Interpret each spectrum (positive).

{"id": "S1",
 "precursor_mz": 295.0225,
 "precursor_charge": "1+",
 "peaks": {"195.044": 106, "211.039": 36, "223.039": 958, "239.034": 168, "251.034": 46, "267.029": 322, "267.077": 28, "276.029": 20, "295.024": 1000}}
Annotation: Unassigned. Retention 31.3 min.

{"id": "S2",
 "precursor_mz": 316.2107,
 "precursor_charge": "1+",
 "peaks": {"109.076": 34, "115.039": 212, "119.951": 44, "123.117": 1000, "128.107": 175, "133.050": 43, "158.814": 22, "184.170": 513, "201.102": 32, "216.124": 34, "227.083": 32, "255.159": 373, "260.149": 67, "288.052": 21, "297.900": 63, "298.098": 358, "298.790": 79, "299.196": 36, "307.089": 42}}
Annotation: Unknown. Retention 31.0 min.

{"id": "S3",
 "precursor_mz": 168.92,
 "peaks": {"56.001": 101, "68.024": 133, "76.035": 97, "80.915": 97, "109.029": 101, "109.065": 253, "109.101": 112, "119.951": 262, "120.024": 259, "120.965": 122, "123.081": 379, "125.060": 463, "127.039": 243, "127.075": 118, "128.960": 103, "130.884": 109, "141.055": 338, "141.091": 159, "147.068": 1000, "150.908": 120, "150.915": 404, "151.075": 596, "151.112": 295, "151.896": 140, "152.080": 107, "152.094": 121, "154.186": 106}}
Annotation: Not annotated. Retention 30.3 min.

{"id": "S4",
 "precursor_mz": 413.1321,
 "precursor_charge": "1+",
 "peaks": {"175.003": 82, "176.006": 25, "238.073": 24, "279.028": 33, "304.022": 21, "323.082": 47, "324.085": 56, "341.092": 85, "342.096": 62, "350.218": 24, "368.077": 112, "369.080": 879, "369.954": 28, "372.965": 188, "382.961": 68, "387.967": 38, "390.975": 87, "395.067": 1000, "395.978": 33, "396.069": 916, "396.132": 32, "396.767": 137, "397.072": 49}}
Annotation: Likely iron adduct ion: FeC14H31NO9+. Confidence 0.69. Retention 31.1 min.

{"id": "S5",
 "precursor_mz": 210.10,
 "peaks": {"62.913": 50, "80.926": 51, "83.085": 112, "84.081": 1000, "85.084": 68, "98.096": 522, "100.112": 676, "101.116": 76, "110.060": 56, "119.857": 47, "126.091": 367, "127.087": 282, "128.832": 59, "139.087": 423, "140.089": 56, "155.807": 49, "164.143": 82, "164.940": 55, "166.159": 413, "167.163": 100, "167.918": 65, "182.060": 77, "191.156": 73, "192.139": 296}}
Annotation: Unassigned. Retention 31.4 min.

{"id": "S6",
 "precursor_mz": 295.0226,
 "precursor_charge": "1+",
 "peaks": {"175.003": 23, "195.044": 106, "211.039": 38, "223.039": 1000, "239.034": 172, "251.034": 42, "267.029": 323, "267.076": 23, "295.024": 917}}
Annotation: Unknown. Retention 30.3 min.

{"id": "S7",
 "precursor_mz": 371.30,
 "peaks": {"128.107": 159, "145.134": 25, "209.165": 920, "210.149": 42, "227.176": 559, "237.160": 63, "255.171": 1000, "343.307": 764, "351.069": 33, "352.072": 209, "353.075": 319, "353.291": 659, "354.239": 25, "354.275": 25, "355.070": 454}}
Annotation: Not annotated. Retention 30.8 min.

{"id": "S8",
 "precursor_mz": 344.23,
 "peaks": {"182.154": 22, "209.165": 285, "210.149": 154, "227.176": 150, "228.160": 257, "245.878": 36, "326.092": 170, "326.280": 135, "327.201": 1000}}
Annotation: Unknown. Retention 30.6 min.

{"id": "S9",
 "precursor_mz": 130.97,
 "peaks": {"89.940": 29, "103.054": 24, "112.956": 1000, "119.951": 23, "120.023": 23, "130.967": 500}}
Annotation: Reads as inorganic or metal-containing ion. Confidence 0.80. Retention 31.1 min.

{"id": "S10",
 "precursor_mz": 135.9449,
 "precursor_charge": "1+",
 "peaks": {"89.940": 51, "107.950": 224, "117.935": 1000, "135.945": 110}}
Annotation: Reads as inorganic or metal-containing ion. Confidence 0.80. Retention 30.5 min.

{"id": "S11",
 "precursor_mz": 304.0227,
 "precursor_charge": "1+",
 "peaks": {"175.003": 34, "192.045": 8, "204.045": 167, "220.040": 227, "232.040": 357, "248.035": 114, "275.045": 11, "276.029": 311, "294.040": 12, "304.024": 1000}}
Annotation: Reads as metal adduct ion. Confidence 0.57. Retention 30.6 min.

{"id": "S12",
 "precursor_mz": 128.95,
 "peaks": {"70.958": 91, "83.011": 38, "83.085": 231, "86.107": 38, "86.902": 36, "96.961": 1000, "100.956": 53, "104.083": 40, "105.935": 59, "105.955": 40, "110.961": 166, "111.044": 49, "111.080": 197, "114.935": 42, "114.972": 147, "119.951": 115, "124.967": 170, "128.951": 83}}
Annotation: Reads as inorganic or metal-containing ion. Confidence 0.80. Retention 31.1 min.

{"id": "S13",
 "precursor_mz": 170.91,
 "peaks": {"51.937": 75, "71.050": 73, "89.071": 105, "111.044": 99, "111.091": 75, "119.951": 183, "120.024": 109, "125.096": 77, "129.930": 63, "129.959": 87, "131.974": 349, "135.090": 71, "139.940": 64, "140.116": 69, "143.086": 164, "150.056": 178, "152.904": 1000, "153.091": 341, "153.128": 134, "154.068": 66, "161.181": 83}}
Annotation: Not annotated. Retention 31.5 min.

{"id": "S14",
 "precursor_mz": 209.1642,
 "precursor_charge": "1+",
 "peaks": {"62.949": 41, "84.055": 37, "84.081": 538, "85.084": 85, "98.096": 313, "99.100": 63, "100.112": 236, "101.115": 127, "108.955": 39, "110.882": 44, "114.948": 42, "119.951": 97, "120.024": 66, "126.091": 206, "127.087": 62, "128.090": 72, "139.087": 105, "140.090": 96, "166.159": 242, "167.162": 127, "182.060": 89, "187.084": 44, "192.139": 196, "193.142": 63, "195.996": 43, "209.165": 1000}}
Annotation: No annotation. Retention 30.9 min.

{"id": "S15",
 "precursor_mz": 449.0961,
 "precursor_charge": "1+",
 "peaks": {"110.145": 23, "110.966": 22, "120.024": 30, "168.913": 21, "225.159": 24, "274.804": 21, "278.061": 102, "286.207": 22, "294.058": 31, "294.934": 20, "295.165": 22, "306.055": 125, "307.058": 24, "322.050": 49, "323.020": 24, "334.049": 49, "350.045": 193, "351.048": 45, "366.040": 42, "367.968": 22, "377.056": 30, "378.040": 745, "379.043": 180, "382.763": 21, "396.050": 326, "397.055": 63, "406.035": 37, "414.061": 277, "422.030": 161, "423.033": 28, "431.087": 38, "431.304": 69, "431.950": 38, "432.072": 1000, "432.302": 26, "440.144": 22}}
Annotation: No annotation. Retention 31.4 min.

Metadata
Source given for the study: environmental samples
MS platform: LTQ Orbitrap Velos Pro
Study design: Stream water from hydraulic-fracturing-impacted and unimpacted streams was amended with the biocide DBNPA and incubated in microcosms. The study looks for DBNPA degradation products and brominated by-products over time in biotic and abiotic microcosms.
Microcosm type: biotic
Time: day 0
Treatment: DBNPA biocide
Material: stream water
Health: hydraulic fracturing unimpacted
Setting: East Elk stream
Data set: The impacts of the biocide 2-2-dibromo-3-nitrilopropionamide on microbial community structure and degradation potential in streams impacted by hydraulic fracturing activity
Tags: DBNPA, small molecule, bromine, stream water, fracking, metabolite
